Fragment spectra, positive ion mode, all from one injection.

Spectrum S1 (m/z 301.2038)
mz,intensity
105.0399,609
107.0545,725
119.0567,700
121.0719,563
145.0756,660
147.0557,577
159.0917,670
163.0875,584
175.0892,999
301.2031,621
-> Small ions: 145.0756 C9H9N2+. Formula: undetermined. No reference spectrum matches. Eluted at 7.7 min.

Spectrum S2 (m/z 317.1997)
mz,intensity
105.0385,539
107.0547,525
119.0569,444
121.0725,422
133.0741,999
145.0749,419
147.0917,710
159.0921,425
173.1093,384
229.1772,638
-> Formula: undetermined. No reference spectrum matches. Eluted at 7.8 min.

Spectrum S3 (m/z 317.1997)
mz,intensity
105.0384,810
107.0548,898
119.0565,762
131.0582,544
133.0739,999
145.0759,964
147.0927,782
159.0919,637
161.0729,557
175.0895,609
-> Small ions: 145.0759 C9H9N2+. Formula: undetermined. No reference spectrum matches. Eluted at 7.8 min.

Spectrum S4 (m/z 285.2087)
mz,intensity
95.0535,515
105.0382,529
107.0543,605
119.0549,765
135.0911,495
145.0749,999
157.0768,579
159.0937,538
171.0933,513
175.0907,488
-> Small ions: 135.0911 C8H11N2+. Formula: undetermined. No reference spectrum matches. Eluted at 7.8 min.

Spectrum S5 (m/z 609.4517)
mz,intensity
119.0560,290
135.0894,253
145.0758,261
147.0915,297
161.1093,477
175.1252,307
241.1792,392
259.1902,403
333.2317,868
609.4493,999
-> Small ions: 145.0758 C9H9N2+. Formula: undetermined. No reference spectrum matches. Eluted at 8.0 min.

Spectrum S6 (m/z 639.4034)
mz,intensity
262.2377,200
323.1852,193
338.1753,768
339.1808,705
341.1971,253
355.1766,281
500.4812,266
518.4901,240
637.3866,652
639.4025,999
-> Candidate ion formulas, none certain: C37H55N2O7+ (score 0.15, explains 75%). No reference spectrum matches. Eluted at 8.0 min.

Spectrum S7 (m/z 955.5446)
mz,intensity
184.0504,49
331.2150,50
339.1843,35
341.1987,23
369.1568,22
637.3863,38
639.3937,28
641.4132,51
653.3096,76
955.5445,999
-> Formula: undetermined. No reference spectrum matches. Eluted at 8.0 min.

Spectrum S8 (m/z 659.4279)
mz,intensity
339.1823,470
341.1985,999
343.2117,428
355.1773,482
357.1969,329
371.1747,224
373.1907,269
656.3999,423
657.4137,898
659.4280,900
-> Ion formula probably C40H60NaO6+. This scan alone may not settle the call. Eluted at 8.1 min.

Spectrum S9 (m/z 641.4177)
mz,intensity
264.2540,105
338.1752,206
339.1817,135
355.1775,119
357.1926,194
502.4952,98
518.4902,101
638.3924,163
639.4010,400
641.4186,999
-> Candidate ion formulas, none certain: C37H57N2O7+ (score 0.16, explains 65%). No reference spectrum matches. Eluted at 8.1 min.

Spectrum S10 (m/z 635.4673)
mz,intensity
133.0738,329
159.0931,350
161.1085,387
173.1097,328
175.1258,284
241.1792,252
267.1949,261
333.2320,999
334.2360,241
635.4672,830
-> Formula: undetermined. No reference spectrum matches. Eluted at 8.2 min.

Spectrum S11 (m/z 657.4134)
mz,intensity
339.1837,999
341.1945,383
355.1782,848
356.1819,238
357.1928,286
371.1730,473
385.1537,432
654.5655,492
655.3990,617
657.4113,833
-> Formula: undetermined. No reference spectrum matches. Eluted at 8.3 min.

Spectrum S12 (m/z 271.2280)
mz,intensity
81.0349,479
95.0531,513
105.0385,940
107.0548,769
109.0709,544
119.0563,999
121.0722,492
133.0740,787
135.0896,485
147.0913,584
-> Formula: undetermined. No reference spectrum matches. Eluted at 8.3 min.

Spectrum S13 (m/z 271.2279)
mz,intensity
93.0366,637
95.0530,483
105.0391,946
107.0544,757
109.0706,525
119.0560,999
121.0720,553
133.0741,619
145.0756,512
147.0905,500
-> Formula: undetermined. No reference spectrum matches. Eluted at 8.3 min.

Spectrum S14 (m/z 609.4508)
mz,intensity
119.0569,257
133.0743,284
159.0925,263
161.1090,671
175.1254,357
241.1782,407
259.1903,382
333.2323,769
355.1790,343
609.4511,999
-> Formula: undetermined. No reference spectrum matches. Eluted at 8.7 min.

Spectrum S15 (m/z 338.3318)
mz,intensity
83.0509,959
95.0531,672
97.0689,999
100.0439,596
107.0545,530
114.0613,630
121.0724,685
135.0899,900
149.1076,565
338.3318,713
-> Formula: undetermined. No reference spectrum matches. Eluted at 8.7 min.

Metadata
Source: Sarcophyton glaucum
MS platform: maXis
Material: soft coral tissue, dried
Method: C18 reverse phase, ESI positive, maXis
Extract: dichloromethane-methanol (1:1)
Latitude and longitude as deposited: 7.54 N, 134.47 E
Genotype: clade D
Project: Sarcophyton coral samples from Palau
Tags: coral
Accession: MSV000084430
